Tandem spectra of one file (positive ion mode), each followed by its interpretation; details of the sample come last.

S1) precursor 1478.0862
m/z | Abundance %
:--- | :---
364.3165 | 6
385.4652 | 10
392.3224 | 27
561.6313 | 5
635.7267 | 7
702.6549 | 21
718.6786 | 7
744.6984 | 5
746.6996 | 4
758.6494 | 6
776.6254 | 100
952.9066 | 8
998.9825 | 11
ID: Best ion formula, uncertain: C82H156N2NaO14P2+. Another ion of the same compound would help confirm this. Some main peaks are unassigned, so the spectrum may be mixed. Retention 3458 s.

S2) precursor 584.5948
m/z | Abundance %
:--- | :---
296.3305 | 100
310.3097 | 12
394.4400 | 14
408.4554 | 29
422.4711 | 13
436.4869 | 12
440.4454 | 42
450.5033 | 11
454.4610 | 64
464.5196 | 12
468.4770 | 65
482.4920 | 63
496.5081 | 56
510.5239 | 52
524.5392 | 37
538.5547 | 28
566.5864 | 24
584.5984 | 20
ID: Best ion formula, uncertain: C37H78NO3+. Retention 3440 s.
Assigned peaks: 584.5984 precursor; 566.5864 C37H76NO2+; 538.5547 C35H72NO2+; 524.5392 C34H70NO2+; 510.5239 C33H68NO2+; 496.5081 C32H66NO2+; 482.4920 C31H64NO2+; 468.4770 C30H62NO2+; 464.5196 C32H66N+; 454.4610 C29H60NO2+; 450.5033 C31H64N+; 440.4454 C28H58NO2+; 436.4869 C30H62N+; 422.4711 C29H60N+; 408.4554 C28H58N+; 394.4400 C27H56N+; 310.3097 C20H40NO+; 296.3305 C20H42N+

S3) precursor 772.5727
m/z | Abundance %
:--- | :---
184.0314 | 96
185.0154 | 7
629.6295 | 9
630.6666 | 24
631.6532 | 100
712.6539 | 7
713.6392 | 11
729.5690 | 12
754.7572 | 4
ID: Best ion formula, uncertain: C43H81NO8P+. The selected precursor is its M+2 isotope peak. Retention 3453 s.

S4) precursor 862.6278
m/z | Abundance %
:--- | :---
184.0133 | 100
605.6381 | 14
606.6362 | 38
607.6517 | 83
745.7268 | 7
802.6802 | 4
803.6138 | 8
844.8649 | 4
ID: Best ion formula, uncertain: C50H89NO8P+. A better scan would help confirm this. Retention 3445 s.

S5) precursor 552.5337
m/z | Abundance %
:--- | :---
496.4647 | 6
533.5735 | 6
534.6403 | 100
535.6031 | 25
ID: Best ion formula, uncertain: C35H70NO3+. A better scan would help confirm this. Retention 3437 s.

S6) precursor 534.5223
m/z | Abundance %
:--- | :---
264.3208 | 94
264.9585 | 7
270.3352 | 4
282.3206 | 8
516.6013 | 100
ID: Ion formula C35H68NO2+; adduct and structure open. A better scan would help confirm this. Some main peaks are unassigned, so the spectrum may be mixed. Retention 3430 s.

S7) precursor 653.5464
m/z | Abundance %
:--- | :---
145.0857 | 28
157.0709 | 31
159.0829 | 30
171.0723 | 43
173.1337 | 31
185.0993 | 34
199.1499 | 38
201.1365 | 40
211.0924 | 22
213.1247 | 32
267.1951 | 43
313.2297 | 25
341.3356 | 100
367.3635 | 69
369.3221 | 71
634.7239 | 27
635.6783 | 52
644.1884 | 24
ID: Ion formula C43H73O4+; adduct and structure open. A better scan would help confirm this. Some main peaks are unassigned, so the spectrum may be mixed. Retention 3427 s.

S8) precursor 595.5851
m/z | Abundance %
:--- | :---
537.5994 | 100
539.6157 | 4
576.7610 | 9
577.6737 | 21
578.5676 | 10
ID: Reads as inorganic or metal-containing ion. Retention 3429 s.

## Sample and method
Organism: Homo sapiens
Acquired on: LTQ Orbitrap Velos
Study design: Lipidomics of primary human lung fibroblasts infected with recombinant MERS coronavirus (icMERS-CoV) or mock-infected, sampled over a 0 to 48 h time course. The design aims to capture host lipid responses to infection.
Treatment: mock infection (control)
Material: primary lung fibroblasts
Method: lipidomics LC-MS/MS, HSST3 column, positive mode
Time: 24 h
Dataset: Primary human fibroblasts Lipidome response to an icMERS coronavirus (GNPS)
